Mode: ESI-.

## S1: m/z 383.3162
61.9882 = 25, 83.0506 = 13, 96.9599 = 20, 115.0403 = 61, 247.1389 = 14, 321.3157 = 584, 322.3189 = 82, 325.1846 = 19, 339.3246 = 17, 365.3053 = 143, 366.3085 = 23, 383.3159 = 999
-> Likely formula C23H44O4 ([M-H]-, ion C23H43O4-). Collision energy 27.5.

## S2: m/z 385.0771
57.0344 = 130 (C3H5O-), 59.0137 = 67 (C2H3O2- acetate or sugar cross-ring ion), 71.0138 = 33, 83.0139 = 29, 84.0215 = 26, 85.0294 = 999 (C4H5O2-), 86.0327 = 21, 111.0086 = 22, 129.0192 = 57 (C5H5O4-), 134.0372 = 51, 147.0297 = 102 (C5H7O5-), 191.0195 = 308 (C6H7O7- from *C(C(=O)O)C(O)C(O)C(O)C(=O)O), 191.0544 = 34, 193.0506 = 29, 209.0299 = 103 (C6H9O8- from *OC(C(=O)O)C(O)C(O)C(O)C(=O)O)
-> [M-H]- of C16H18O11, probably O-Feruloylgalactaric acid, COc1cc(C=CC(=O)OC(C(=O)O)C(O)C(O)C(O)C(=O)O)ccc1O. Collision energy 27.5.
Possible structures for C16H18O11 [M-H]- (probability): O-Feruloylgalactaric acid, COc1cc(C=CC(=O)OC(C(=O)O)C(O)C(O)C(O)C(=O)O)ccc1O 0.82; other 0.18

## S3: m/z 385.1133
57.0343 = 125 (C3H5O-), 59.0137 = 571 (C2H3O2-), 71.0136 = 281 (C3H3O2-), 73.0293 = 185 (C3H5O2-), 83.0136 = 82 (C4H3O2-), 84.0216 = 41, 85.0294 = 999 (C4H5O2-), 89.0243 = 141 (C3H5O3-), 101.0245 = 200 (C4H5O3-), 113.0243 = 131 (C5H5O3-), 119.0500 = 292 (C8H7O-), 129.0189 = 79 (C5H5O4-), 147.0298 = 122 (C5H7O5-), 149.0238 = 57, 163.0397 = 147 (C9H7O3-), 191.0197 = 263 (C6H7O7- (C11H14O3 lost)), 191.0559 = 212 (C7H11O6- (C10H10O4 lost)), 193.0608 = 46, 209.0301 = 63 (C6H9O8- (C11H12O2 lost)), 281.1030 = 204 (C14H17O6- (C3H4O4 lost)), 299.1138 = 48 (C14H19O7- (C3H2O3 lost)), 385.1115 = 59 (C17H21O10- (precursor))
-> Tentative composition C17H21O10-. Collision energy 27.5.

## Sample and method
Source given for the study: Osmanthus fragrans
Mass spectrometer: Q Exactive
Project: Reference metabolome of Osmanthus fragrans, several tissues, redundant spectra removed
